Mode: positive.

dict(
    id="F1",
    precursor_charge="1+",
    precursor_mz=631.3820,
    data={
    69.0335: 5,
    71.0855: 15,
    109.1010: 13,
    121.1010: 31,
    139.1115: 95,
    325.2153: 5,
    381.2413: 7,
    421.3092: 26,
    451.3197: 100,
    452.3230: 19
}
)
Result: Likely formula C36H54O9 ([M+H]+, ion C36H55O9+). Estimated probability 0.82. Elutes at 5.5 min.

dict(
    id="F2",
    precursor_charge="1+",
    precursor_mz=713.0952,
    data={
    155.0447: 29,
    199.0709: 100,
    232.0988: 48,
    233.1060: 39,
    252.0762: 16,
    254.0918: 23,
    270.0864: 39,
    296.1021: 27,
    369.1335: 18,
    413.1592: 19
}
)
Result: Formula candidates: C20H27N8O17P2+, score 0.61. If right, neutral C20H26N8O17P2, [M+H]+. Low-mass fragments fit 155.0447 C6H7N2O3+. Elutes at 5.5 min.

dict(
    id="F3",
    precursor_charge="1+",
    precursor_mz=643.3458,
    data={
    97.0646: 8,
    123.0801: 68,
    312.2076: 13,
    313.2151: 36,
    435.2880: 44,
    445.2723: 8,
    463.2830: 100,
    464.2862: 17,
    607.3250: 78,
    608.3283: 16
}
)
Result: Tentatively Sodagnitin C, C=C(C1=CC(=O)C(C)(C)O1)C1CC=C(C2CCC3C2(C)CCC2C(C)(C)C(=O)C(OC(=O)CC(C)(O)CC(=O)O)CC23C)C(O)O1 or a related isomer (C36H50O10, [M+H]+). Estimated probability 0.50. Elutes at 5.6 min.
Ranked candidates for C36H50O10 [M+H]+: Sodagnitin C, C=C(C1=CC(=O)C(C)(C)O1)C1CC=C(C2CCC3C2(C)CCC2C(C)(C)C(=O)C(OC(=O)CC(C)(O)CC(=O)O)CC23C)C(O)O1, p=32%; not listed, p=68%

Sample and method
Organism: Alternaria
Instrument: Q Exactive
Study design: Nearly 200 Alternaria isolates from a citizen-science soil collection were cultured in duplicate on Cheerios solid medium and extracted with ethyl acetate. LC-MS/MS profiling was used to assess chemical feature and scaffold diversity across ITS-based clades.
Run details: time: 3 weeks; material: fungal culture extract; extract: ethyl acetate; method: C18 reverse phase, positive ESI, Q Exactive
Title: Chemical and Genetic Fungal Diversity
Tags: LCMS, ALTERNARIA
